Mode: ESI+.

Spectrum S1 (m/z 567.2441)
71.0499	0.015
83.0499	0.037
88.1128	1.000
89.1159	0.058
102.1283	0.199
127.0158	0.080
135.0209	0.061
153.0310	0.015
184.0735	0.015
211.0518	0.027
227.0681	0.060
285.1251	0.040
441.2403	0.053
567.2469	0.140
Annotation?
Low-mass fragments fit 102.1283 C6H16N+, 88.1128 C5H14N+. It comes off at 2.1 min.

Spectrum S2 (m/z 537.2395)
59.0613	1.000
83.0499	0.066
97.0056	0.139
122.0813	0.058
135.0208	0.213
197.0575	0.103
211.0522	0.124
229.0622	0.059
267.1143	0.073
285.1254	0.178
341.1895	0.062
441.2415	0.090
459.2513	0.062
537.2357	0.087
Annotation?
Low-mass fragments fit 122.0813 C4H12NO3+, 59.0613 C2H7N2+. It comes off at 2.1 min.

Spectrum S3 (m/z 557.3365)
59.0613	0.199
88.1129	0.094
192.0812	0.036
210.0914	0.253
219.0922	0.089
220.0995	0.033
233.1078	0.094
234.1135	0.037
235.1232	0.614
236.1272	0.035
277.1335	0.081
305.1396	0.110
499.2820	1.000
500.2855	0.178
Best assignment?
Low-mass fragments fit 88.1129 C5H14N+, 59.0613 C2H7N2+. It comes off at 2.0 min.

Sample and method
Sample origin: Homo sapiens
Acquired on: Q-Exactive
Preparation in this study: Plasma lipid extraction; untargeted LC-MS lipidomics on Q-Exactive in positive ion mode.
Material: plasma
Method: positive mode LC-MS, Q-Exactive
Clinical group: early-stage lung cancer
Study: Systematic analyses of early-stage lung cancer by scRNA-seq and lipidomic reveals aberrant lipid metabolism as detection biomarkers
